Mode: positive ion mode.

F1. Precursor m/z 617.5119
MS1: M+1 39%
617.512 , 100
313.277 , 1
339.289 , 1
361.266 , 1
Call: Composition C37H70NaO5+; not identified further. This scan alone may not settle the call. Retention time: 16.6 min. CE 32.

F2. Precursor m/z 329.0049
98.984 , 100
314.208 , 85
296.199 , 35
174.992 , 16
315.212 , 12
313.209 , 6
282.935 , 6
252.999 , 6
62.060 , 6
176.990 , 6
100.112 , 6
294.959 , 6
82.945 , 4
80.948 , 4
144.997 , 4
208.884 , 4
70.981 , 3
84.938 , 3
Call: Likely inorganic or metal-containing ion. This scan alone may not settle the call. The spectrum may be mixed. Retention time: 16.5 min. CE 32.

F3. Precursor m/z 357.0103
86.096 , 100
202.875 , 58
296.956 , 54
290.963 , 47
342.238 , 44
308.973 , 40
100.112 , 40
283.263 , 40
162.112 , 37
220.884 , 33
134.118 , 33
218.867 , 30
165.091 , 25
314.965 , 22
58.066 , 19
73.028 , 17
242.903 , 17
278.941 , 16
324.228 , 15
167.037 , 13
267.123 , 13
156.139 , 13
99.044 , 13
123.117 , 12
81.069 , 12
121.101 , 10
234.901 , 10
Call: Likely inorganic or metal-containing ion. The spectrum may be mixed. Retention time: 16.6 min. CE 32.

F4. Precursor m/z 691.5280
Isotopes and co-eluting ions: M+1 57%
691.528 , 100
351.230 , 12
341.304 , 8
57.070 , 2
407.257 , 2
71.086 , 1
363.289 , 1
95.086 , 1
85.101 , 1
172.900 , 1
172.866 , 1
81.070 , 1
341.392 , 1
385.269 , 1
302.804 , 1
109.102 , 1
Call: Ion formula probably C43H72NaO5+. Retention time: 16.6 min. CE 32.
Peak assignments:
- m/z 57.070 C4H9+
- m/z 71.086 C5H11+
- m/z 81.070 C6H9+
- m/z 85.101 C6H13+
- m/z 95.086 C7H11+
- m/z 109.102 C8H13+
- m/z 341.304 C21H41O3+
- m/z 351.230 C22H32NaO2+
- m/z 363.289 C23H39O3+
- m/z 407.257 C25H36NaO3+
- m/z 691.528 C43H72NaO5+ (precursor)

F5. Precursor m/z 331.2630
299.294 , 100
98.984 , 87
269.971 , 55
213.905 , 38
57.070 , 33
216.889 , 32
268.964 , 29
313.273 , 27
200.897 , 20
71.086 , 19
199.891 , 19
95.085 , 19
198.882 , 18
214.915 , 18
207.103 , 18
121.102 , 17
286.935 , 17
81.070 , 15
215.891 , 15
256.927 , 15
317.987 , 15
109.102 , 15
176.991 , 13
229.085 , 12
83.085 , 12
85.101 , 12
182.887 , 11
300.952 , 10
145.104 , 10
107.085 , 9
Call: Composition C22H35O2+; not identified further. This scan alone may not settle the call. Some main peaks are unassigned, so the spectrum may be mixed. The spectrum may be mixed. Retention time: 16.6 min. CE 32.

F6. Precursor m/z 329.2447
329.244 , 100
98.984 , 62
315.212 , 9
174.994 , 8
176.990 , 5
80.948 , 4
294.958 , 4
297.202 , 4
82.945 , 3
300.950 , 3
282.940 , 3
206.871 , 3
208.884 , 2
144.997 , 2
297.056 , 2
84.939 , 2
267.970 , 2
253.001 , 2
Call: Ion C20H34NaO2+, likely [M+Na]+ of C20H34O2; structure open. This ion alone may not settle the call. The spectrum may be mixed. Retention time: 16.5 min. CE 32.

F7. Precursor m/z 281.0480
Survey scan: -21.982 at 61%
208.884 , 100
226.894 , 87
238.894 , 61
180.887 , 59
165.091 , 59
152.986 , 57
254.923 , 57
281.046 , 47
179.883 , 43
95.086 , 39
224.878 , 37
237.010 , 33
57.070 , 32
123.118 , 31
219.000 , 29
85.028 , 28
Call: Likely inorganic or metal-containing ion. This scan alone may not settle the call. Retention time: 16.5 min. CE 32.

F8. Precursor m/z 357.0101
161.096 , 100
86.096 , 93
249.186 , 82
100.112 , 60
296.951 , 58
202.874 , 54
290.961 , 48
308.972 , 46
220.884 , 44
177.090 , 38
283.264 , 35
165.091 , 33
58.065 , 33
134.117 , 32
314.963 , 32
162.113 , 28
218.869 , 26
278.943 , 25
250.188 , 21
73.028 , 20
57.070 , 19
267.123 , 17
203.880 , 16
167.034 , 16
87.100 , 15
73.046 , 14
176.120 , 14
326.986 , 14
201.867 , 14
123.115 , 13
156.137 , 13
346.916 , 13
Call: Likely inorganic or metal-containing ion. The spectrum may be mixed. Retention time: 16.5 min. CE 32.

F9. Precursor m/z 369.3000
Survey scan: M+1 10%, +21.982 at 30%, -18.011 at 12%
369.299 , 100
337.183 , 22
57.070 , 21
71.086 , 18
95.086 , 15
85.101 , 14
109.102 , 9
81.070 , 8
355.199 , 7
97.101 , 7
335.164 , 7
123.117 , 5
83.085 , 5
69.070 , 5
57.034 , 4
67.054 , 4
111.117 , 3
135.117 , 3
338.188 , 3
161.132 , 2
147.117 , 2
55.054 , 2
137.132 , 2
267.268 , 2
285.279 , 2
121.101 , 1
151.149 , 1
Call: Composition C22H41O4+; not identified further. Retention time: 16.6 min. CE 32.
Peak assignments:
- m/z 55.054 C4H7+
- m/z 57.034 C3H5O+
- m/z 57.070 C4H9+
- m/z 67.054 C5H7+
- m/z 69.070 C5H9+
- m/z 71.086 C5H11+
- m/z 81.070 C6H9+
- m/z 83.085 C6H11+
- m/z 85.101 C6H13+
- m/z 95.086 C7H11+
- m/z 97.101 C7H13+
- m/z 109.102 C8H13+
- m/z 111.117 C8H15+
- m/z 121.101 C9H13+
- m/z 123.117 C9H15+
- m/z 135.117 C10H15+
- m/z 137.132 C10H17+
- m/z 147.117 C11H15+
- m/z 151.149 C11H19+
- m/z 161.132 C12H17+
- m/z 267.268 C18H35O+
- m/z 285.279 C18H37O2+ loss of C4H4O2
- m/z 369.299 C22H41O4+ (precursor)

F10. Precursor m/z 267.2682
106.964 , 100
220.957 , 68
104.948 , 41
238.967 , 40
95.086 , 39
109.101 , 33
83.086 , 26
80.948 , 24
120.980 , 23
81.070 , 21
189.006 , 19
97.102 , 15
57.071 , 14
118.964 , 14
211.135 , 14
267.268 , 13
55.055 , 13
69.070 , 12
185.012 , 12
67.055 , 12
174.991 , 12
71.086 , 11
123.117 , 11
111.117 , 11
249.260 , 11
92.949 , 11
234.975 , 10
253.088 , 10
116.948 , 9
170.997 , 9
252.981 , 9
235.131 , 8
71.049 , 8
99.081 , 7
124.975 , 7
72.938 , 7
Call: Ion formula probably C18H35O+. Some main peaks are unassigned, so the spectrum may be mixed. The spectrum may be mixed. Retention time: 16.5 min. CE 32.

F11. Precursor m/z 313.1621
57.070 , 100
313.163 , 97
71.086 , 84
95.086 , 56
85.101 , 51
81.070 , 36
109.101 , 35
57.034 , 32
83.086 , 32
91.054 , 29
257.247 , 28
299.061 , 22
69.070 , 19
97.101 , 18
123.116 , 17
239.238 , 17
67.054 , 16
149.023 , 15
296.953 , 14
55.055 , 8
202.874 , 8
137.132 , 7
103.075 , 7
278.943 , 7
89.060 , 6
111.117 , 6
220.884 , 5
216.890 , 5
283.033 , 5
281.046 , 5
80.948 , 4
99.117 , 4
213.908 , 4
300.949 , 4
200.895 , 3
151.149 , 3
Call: Ion formula probably C14H26NaO6+. This spectrum alone may not be enough to confirm it. The spectrum may be mixed. Retention time: 16.6 min. CE 32.
Peak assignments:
- m/z 55.055 C4H7+
- m/z 57.034 C3H5O+
- m/z 57.070 C4H9+
- m/z 67.054 C5H7+
- m/z 69.070 C5H9+
- m/z 71.086 C5H11+
- m/z 81.070 C6H9+
- m/z 83.086 C6H11+
- m/z 85.101 C6H13+
- m/z 89.060 C4H9O2+
- m/z 91.054 C7H7+
- m/z 95.086 C7H11+
- m/z 97.101 C7H13+
- m/z 103.075 C5H11O2+
- m/z 109.101 C8H13+
- m/z 111.117 C8H15+
- m/z 123.116 C9H15+
- m/z 137.132 C10H17+
- m/z 313.163 C14H26NaO6+ (precursor)

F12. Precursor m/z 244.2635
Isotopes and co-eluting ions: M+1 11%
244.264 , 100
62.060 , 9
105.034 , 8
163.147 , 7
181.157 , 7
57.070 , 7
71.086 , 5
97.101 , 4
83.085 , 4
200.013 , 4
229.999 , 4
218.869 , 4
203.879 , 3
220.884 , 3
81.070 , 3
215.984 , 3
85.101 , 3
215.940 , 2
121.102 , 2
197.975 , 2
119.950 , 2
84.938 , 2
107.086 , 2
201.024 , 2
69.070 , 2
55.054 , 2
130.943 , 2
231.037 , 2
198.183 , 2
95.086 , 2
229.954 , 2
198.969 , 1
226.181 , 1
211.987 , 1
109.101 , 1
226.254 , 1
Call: Ion C15H34NO+, likely [M+H]+ of C15H33NO; structure open. Retention time: 16.6 min. CE 32.

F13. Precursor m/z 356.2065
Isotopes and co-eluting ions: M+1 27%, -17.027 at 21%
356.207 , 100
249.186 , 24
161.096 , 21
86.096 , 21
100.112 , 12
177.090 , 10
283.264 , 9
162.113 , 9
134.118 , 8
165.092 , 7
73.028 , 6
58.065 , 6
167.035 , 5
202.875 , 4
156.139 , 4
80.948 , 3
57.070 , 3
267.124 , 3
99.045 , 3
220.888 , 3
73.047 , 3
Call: Candidate ion formulas, none certain: C18H30NO6+ 0.74. Assuming C18H30NO6+: fragments: 267.124 C14H19O5+, 249.186 C16H25O2+, 177.090 C11H13O2+, 167.035 C8H7O4+, 165.092 C10H13O2+, 162.113 C7H16NO3+, 161.096 C11H13O+, 156.139 C9H18NO+, 99.045 C5H7O2+, 73.028 C3H5O2+, 57.070 C4H9+. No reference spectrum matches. Retention time: 16.5 min. CE 32.

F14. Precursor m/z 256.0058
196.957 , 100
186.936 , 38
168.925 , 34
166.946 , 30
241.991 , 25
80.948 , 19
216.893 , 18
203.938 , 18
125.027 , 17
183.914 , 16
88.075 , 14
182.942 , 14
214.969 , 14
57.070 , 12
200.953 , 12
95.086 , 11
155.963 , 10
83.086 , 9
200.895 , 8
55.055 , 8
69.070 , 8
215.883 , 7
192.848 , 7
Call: Likely inorganic or metal-containing ion. Retention time: 16.5 min. CE 32.

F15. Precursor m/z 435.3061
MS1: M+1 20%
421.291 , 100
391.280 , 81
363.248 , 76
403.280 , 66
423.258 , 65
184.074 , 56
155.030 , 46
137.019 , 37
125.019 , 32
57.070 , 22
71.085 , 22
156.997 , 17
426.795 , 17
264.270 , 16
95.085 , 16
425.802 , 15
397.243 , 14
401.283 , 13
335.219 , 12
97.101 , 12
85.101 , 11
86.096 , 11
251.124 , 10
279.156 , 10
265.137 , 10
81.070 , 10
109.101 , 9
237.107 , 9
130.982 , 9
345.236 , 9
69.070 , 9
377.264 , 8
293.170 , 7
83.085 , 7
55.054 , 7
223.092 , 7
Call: Mass differences fit CH4O to 403.280. Candidate ion formulas, none certain: C21H43N2O7+ 0.58. Assuming C21H43N2O7+: assigned ions: 421.291 C20H41N2O7+, 403.280 C20H39N2O6+, 391.280 C19H39N2O6+, 363.248 C17H35N2O6+, 279.156 C11H23N2O6+, 251.124 C9H19N2O6+, 223.092 C7H15N2O6+, 155.030 C2H7N2O6+, 137.019 C2H5N2O5+, 109.101 C8H13+, 97.101 C7H13+, 95.085 C7H11+, 86.096 C5H12N+, 85.101 C6H13+, 83.085 C6H11+, 81.070 C6H9+, 71.085 C5H11+, 69.070 C5H9+, 57.070 C4H9+, 55.054 C4H7+. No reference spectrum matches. Retention time: 16.6 min. CE 32.

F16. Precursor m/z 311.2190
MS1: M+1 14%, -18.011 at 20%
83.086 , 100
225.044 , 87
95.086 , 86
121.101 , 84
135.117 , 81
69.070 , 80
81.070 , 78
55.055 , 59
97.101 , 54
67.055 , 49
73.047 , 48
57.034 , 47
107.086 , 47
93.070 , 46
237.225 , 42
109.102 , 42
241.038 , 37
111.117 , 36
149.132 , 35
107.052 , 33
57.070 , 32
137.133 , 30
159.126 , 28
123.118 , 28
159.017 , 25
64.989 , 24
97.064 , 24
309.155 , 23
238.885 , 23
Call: Likely siloxane background ion. This scan alone may not settle the call. Retention time: 16.6 min. CE 32.

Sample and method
MS platform: Thermo Q Exactive HF-X Orbitrap
Preparation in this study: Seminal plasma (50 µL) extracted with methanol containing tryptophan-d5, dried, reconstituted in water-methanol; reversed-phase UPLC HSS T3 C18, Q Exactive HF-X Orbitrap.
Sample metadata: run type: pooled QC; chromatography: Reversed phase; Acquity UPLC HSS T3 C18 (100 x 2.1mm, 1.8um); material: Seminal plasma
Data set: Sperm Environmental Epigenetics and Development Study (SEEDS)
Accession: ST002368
